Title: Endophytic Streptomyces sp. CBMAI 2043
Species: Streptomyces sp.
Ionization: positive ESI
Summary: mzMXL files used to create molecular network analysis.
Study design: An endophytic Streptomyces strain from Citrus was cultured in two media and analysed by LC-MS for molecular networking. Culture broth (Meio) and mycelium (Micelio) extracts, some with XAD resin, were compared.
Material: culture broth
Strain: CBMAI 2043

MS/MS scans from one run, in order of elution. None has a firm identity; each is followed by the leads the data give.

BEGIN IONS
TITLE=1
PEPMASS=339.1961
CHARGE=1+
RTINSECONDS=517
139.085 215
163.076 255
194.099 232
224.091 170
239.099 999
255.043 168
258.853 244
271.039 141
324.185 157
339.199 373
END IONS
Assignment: Best ion formula, uncertain: C14H28N4NaO4+. This ion alone may not settle the call.

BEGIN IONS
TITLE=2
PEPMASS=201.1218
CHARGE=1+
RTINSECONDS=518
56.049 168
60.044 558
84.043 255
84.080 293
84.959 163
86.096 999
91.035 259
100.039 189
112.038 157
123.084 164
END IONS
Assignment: Ion C9H17N2O3+, likely [M+H]+ of C9H16N2O3; structure open.
Candidates for C9H16N2O3 [M+H]+, with the chance of each: CC(C)CC1N=C(O)C(CO)N=C1O, p=0.14 | C=C(NC(=O)C(N)C(C)CC)C(=O)O (in silico), p=0.03 | other, p=0.83
Peaks: 100.039 C4H6NO2+ | 86.096 C5H12N+ | 84.080 C5H10N+ | 60.044 C2H6NO+ | 56.049 C3H6N+

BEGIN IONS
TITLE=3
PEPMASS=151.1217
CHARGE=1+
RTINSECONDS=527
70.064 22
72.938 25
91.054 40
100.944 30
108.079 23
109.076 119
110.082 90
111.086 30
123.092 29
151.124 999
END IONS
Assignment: Ion C9H15N2+, likely [M+H]+ of C9H14N2; structure open.

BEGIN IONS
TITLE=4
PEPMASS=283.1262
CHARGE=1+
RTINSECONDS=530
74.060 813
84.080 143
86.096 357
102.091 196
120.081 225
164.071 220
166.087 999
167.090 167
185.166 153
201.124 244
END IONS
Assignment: Ion C13H19N2O5+, likely [M+H]+ of C13H18N2O5; structure open.
Candidates for C13H18N2O5 [M+H]+, with the chance of each: Thr-Tyr, CC(O)C(N)C(=O)NC(Cc1ccc(O)cc1)C(=O)O, p=0.12 | other, p=0.88
Peaks: 201.124 C9H17N2O3+ (C4H2O2 lost) | 166.087 C9H12NO2+ | 164.071 C9H10NO2+ | 120.081 C8H10N+ | 102.091 C5H12NO+ | 86.096 C5H12N+ | 84.080 C5H10N+ | 74.060 C3H8NO+

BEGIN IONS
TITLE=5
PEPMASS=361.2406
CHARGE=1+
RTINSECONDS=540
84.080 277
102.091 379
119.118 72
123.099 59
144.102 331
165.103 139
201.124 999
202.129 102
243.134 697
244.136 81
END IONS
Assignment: Likely CC(=O)N(O)CCCCCNC(=O)CCC(=O)N(O)CCCCCN (C16H32N4O5, [M+H]+).
Candidates for C16H32N4O5 [M+H]+, with the chance of each: CC(=O)N(O)CCCCCNC(=O)CCC(=O)N(O)CCCCCN, p=0.72 | other, p=0.28
Peaks: 243.134 C11H19N2O4+ | 201.124 C9H17N2O3+ | 165.103 C9H13N2O+ | 144.102 C7H14NO2+ | 119.118 C5H15N2O+ | 102.091 C5H12NO+

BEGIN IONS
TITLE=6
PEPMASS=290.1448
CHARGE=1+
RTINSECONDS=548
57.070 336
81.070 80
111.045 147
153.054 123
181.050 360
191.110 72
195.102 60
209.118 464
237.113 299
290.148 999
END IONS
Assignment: Best ion formula, uncertain: C13H21N3NaO3+.
Peaks: 290.148 C13H21N3NaO3+ (precursor) | 209.118 C12H17O3+ (CH4N3Na lost) | 195.102 C11H15O3+ (C2H6N3Na lost) | 153.054 C8H9O3+ | 111.045 C6H7O2+ | 81.070 C6H9+ | 57.070 C4H9+

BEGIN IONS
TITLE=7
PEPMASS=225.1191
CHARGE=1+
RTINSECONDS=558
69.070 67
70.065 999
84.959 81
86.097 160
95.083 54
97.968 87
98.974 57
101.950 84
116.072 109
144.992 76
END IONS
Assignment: Best ion formula, uncertain: C9H18N2NaO3+. The call may need more than this one scan.
Peaks: 116.072 C5H10NO2+ | 86.097 C5H12N+ | 70.065 C4H8N+ | 69.070 C5H9+

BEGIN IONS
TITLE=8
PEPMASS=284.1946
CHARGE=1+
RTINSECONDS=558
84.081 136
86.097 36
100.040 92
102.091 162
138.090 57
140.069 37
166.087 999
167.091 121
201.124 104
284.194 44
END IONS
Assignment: Formula candidates: C14H26N3O3+, score 0.54. If right, neutral C14H25N3O3, [M+H]+. Under C14H26N3O3+: fragments: 201.124 C9H17N2O3+, 166.087 C9H12NO2+, 102.091 C5H12NO+, 100.040 C4H6NO2+, 84.081 C5H10N+. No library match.

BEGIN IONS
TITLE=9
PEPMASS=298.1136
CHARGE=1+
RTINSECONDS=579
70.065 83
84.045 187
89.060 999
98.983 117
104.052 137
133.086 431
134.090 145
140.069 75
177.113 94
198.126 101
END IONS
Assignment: Best ion formula, uncertain: C14H17N3NaO3+.
Peaks: 198.126 C12H17NNa+ (C2N2O3 lost) | 140.069 C5H11NNaO2+ | 84.045 C4H6NO+ | 70.065 C4H8N+

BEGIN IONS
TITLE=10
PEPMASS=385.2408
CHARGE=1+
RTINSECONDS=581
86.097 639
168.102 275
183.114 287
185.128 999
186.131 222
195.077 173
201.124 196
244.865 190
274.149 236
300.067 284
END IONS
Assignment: Best ion formula, uncertain: C18H33N4O5+.
Peaks: 201.124 C9H17N2O3+ | 195.077 C9H11N2O3+ | 185.128 C9H17N2O2+ | 168.102 C9H14NO2+ | 86.097 C5H12N+

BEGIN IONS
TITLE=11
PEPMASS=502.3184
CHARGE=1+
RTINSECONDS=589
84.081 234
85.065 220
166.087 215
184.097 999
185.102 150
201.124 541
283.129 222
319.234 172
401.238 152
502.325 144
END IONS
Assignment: Tentatively NCCCCCN(O)C(=O)CCC(=O)NCCCCCN(O)C(=O)CCC(=O)NCCCCC=O or a related isomer (C23H43N5O7, [M+H]+). Likely class: Fatty Acyls.
Candidates for C23H43N5O7 [M+H]+, with the chance of each: NCCCCCN(O)C(=O)CCC(=O)NCCCCCN(O)C(=O)CCC(=O)NCCCCC=O, p=0.40 | other, p=0.60
Peaks: 502.325 C23H44N5O7+ (precursor) | 401.238 C18H33N4O6+ | 319.234 C14H31N4O4+ | 283.129 C13H19N2O5+ | 201.124 C9H17N2O3+ | 184.097 C9H14NO3+ | 166.087 C9H12NO2+ | 85.065 C5H9O+ | 84.081 C5H10N+

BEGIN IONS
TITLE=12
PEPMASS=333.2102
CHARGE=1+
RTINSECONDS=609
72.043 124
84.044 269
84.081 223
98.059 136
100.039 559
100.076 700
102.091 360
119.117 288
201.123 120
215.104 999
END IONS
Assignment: Formula candidates: C14H29N4O5+, score 0.65. If right, neutral C14H28N4O5, [M+H]+. Under C14H29N4O5+: fragments: 215.104 C9H15N2O4+, 201.123 C9H17N2O3+, 119.117 C5H15N2O+, 102.091 C5H12NO+, 100.076 C5H10NO+, 100.039 C4H6NO2+, 84.081 C5H10N+, 84.044 C4H6NO+. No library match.

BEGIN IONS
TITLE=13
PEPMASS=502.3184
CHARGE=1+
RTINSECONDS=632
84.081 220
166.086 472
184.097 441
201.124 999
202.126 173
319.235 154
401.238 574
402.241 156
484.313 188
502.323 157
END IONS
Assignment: Tentatively NCCCCCN(O)C(=O)CCC(=O)NCCCCCN(O)C(=O)CCC(=O)NCCCCC=O or a related isomer (C23H43N5O7, [M+H]+).
Candidates for C23H43N5O7 [M+H]+, with the chance of each: NCCCCCN(O)C(=O)CCC(=O)NCCCCCN(O)C(=O)CCC(=O)NCCCCC=O, p=0.41 | other, p=0.59
Peaks: 502.323 C23H44N5O7+ (precursor) | 484.313 C23H42N5O6+ (H2O lost) | 401.238 C18H33N4O6+ | 319.235 C14H31N4O4+ | 201.124 C9H17N2O3+ | 184.097 C9H14NO3+ | 166.086 C9H12NO2+ | 84.081 C5H10N+

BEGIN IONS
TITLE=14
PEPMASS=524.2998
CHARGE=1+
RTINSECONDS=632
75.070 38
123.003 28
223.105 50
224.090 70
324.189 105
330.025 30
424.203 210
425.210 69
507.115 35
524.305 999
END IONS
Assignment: The ion is C23H43N5NaO7+. This ion alone may not settle the call.

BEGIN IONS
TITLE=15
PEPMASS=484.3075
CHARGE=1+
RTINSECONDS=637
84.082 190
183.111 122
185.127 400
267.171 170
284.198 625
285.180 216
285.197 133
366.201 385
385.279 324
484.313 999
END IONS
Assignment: No formula scored well. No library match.

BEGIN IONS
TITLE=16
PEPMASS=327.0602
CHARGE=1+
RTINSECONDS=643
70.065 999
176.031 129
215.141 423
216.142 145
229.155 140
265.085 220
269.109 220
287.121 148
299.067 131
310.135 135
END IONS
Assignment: Neutral losses: CO to 299.067. Small ions: 70.065 C4H8N+. Often a marker: 70.065 (proline immonium); isomers are possible. No formula scored well. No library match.

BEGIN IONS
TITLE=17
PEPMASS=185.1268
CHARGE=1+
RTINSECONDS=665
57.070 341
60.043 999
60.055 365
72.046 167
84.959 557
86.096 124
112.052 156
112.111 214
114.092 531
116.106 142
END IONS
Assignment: Ion C9H17N2O2+, likely [M+H]+ of C9H16N2O2; structure open.

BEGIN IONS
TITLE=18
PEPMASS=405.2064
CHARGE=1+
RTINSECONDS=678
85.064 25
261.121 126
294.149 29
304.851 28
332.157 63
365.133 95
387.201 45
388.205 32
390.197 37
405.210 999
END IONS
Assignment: Neutral losses: H2O to 387.201. No formula scored well. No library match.

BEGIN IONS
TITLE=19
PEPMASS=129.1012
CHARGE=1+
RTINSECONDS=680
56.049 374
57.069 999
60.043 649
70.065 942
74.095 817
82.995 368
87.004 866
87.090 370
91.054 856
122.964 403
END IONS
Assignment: Ion C6H13N2O+, likely [M+H]+ of C6H12N2O; structure open. Some main peaks are unassigned, so the spectrum may be mixed.

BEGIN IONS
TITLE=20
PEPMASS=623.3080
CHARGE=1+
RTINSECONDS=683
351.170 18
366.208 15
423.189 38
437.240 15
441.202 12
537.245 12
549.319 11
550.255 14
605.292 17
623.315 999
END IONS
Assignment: No formula scored well. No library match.

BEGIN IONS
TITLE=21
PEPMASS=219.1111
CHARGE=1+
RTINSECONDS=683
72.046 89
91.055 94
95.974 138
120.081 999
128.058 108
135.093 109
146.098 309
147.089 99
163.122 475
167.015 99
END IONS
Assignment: Ion C12H15N2O2+, likely [M+H]+ of C12H14N2O2; structure open.
Peaks: 135.093 C8H11N2+ (C4H4O2 lost) | 120.081 C8H10N+ (C4H5NO2 lost) | 91.055 C7H7+

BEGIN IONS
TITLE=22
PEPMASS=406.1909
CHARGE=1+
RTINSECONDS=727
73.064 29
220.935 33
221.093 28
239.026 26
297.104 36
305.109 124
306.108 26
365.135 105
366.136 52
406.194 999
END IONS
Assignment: No formula scored well. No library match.

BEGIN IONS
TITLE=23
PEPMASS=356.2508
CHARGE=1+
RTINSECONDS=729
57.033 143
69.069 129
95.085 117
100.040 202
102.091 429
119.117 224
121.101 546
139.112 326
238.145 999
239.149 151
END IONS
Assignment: Best ion formula, uncertain: C18H34N3O4+.
Peaks: 238.145 C13H20NO3+ | 139.112 C9H15O+ | 121.101 C9H13+ | 119.117 C5H15N2O+ | 102.091 C5H12NO+ | 100.040 C4H6NO2+ | 95.085 C7H11+ | 69.069 C5H9+ | 57.033 C3H5O+

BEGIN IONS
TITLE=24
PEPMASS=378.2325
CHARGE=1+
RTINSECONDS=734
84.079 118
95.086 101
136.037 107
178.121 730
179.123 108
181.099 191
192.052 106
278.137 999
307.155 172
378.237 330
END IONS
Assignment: Small ions: 95.086 C7H11+. No formula scored well. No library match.

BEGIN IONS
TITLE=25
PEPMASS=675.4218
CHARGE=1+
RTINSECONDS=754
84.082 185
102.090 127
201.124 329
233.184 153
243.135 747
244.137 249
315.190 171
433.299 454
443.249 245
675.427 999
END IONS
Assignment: No formula scored well. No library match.

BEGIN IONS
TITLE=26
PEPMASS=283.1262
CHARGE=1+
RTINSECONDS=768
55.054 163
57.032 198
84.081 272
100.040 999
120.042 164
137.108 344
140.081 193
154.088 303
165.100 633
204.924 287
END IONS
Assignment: Best ion formula, uncertain: C13H19N2O5+.
Peaks: 137.108 C8H13N2+ | 100.040 C4H6NO2+ | 84.081 C5H10N+ | 55.054 C4H7+

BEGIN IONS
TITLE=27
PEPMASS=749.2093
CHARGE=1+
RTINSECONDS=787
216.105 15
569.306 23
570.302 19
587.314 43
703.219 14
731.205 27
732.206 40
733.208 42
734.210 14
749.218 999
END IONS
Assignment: Neutral losses: H2O to 731.205. No formula scored well. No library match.

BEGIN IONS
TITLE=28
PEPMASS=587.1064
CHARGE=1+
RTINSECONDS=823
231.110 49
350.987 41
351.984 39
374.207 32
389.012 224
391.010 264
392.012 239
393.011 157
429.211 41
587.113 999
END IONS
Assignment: No formula scored well. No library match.

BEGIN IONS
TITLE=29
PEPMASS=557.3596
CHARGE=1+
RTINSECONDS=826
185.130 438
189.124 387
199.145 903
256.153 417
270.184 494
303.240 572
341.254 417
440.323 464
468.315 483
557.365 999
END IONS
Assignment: No formula scored well. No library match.

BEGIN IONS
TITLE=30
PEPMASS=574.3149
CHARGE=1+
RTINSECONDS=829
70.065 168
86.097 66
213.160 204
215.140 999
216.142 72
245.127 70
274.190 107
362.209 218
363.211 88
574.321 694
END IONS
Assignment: Small ions: 86.097 C5H12N+, 70.065 C4H8N+. Often a marker: 70.065 (proline immonium); isomers are possible. No formula scored well. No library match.
